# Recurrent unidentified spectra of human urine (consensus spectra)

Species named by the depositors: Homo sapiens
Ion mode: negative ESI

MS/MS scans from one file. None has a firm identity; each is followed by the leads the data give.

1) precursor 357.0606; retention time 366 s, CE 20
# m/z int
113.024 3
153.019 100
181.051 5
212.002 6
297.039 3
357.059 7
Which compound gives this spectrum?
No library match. Tentative formulas, best first: C12H14N4O7P-, score 0.25.

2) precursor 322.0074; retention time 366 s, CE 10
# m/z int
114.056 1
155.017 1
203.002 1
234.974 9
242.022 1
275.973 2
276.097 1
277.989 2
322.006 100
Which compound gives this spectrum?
Ion C10H12NO7S2-, likely [M-H]- of C10H13NO7S2; structure open. A better scan would help confirm this. (p = 0.92).
Peak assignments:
- 114.056: C5H8NO2-
- 155.017: C7H7O2S-
- 203.002: C7H7O5S-
- 234.974: C7H7O5S2- (C3H5NO2 lost)
- 322.006: precursor

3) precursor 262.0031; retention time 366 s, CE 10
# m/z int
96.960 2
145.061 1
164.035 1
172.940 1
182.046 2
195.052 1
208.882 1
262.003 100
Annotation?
Ion C8H8NO7S-, likely [M-H]- of C8H9NO7S; structure open. (p = 0.84).
Peak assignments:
- 96.960: HO4S-
- 164.035: C8H6NO3- (H2O4S lost)
- 182.046: C8H8NO4- (SO3 lost)
- 262.003: precursor

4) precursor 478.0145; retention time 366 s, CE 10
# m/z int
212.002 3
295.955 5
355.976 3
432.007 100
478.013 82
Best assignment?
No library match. Tentative formulas, best first: C16H16NO12S2-, score 0.57. Under C16H16NO12S2-: main product ions: 432.007 C15H14NO10S2-, 295.955 C7H6NO8S2-. Losses from the precursor: CH2O2 to 432.007.

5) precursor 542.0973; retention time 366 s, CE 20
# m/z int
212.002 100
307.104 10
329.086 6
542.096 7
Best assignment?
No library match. Tentative formulas, best first: C22H24NO13S-, score 0.44.

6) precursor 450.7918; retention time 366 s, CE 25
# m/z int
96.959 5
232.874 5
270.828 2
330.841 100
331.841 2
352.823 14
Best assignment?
Likely inorganic or metal-containing ion. (p = 0.80)

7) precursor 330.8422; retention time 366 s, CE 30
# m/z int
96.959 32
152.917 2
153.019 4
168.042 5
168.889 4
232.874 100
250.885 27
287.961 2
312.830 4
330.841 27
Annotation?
Likely inorganic or metal-containing ion. (p = 0.80)

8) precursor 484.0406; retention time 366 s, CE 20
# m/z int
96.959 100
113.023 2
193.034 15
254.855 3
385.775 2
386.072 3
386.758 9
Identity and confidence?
Likely inorganic or metal-containing ion. (p = 0.80)

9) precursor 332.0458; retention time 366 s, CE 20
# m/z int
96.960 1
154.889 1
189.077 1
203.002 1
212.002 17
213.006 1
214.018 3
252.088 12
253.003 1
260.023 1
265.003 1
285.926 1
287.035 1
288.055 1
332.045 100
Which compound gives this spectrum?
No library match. Tentative formulas, best first: C12H14NO8S-, score 0.48. Losses from the precursor: SO3 to 252.088.

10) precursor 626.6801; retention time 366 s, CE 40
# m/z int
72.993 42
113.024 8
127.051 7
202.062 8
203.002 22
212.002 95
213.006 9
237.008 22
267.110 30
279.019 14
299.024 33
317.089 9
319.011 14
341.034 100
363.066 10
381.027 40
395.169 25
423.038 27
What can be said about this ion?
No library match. Formula: undetermined. By mass alone: 113.024 C5H5O3-, 72.993 C2HO3-.

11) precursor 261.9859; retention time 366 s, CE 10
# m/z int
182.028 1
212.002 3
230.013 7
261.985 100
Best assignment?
Ion formula probably C8H8NO5S2-. Another ion of the same compound would help confirm this. (p = 0.78).
Peak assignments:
- 182.028: C8H8NO2S- (SO3 lost)
- 212.002: C8H6NO4S- (H2OS lost)
- 230.013: C8H8NO5S- (S lost)
- 261.985: precursor

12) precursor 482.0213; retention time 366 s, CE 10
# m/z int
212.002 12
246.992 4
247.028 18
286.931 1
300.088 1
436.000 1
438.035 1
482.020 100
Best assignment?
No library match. Tentative formulas, best first: C19H16NO10S2-, score 0.18.

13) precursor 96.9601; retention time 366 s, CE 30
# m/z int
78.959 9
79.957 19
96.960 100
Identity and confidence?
Ion formula probably HO4S-. Possibly formed in the source. (p = 0.67)

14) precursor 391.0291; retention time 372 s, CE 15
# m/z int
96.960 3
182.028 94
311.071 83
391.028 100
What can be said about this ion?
Ion formula probably C13H15N2O8S2-. Likely class: Carboxylic acids and derivatives. (p = 0.53).
Peak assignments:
- 182.028: C8H8NO2S-
- 311.071: C13H15N2O5S- (SO3 lost)
- 391.028: precursor
Ranked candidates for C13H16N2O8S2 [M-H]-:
- CC(=O)Nc1ccc(OS(=O)(=O)O)c(SCC(NC(C)=O)C(=O)O)c1 (in silico), p=0.08
- Epithienamycin E, CC(=O)NC=CSC1=C(C(=O)O)N2C(=O)C(C(C)OS(=O)(=O)O)C2C1, p=0.07
- other, p=0.85

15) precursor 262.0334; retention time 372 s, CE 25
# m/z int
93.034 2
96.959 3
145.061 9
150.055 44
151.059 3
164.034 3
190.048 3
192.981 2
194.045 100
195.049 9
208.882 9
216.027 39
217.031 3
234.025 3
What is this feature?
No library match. Formula: undetermined. Losses from the precursor: CH2O2 to 216.027. By mass alone: 145.061 C5H9N2O3-.
